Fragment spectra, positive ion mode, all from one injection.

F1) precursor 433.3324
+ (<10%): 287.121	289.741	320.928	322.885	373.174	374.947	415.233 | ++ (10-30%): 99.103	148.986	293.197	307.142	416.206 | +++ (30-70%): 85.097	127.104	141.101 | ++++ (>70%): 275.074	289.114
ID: Ion formula probably C27H45O4+. This scan alone may not settle the call. Some main peaks are unassigned, so the spectrum may be mixed. Observed at 15.0 min.

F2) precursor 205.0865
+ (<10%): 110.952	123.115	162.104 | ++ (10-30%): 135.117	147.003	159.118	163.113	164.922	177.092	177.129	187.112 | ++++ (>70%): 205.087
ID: Ion formula probably C12H13O3+. This scan alone may not settle the call. Observed at 15.1 min.

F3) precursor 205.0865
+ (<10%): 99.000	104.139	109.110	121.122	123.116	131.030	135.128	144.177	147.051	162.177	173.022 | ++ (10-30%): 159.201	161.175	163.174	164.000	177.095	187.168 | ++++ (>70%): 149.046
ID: The ion is C12H13O3+. This scan alone may not settle the call. Some main peaks are unassigned, so the spectrum may be mixed. Observed at 15.1 min.

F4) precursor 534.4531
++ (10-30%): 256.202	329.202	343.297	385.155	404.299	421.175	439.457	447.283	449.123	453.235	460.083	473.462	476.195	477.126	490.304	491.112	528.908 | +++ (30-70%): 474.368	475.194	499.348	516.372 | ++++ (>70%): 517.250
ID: Ion formula probably C33H60NO4+. This scan alone may not settle the call. Observed at 15.2 min.

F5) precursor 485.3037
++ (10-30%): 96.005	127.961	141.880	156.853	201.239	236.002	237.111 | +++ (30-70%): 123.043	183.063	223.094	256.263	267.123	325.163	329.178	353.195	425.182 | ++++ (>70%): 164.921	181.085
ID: Ion formula probably C28H46KO4+. This ion alone may not settle the call. Observed at 15.2 min.

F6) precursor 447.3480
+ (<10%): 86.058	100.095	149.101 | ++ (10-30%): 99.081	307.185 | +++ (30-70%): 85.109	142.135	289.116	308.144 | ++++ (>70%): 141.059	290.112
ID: Ion formula probably C28H47O4+. This scan alone may not settle the call. Some main peaks are unassigned, so the spectrum may be mixed. Observed at 15.2 min.

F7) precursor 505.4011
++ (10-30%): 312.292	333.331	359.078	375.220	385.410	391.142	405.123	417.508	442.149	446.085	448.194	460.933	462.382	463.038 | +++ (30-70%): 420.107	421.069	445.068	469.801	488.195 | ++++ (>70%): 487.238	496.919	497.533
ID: Ion formula probably C30H53N2O4+. This scan alone may not settle the call. Some main peaks are unassigned, so the spectrum may be mixed. Observed at 15.3 min.

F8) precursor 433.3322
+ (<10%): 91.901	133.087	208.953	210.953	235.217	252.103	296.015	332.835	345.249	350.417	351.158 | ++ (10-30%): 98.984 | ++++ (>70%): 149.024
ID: Ion formula probably C27H45O4+. Confidence 0.58. Observed at 15.3 min.
Chance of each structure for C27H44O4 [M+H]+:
- 2-O-decyl 1-O-nonyl benzene-1,2-dicarboxylate, CCCCCCCCCCOC(=O)c1ccccc1C(=O)OCCCCCCCCC 0.16
- other 0.84
Peak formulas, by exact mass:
- 149.024: C8H5O3+

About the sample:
Acquired on: LTQ Velos ETD
Method: LC-MS/MS lipidomics, positive mode
Run type: blank
Study: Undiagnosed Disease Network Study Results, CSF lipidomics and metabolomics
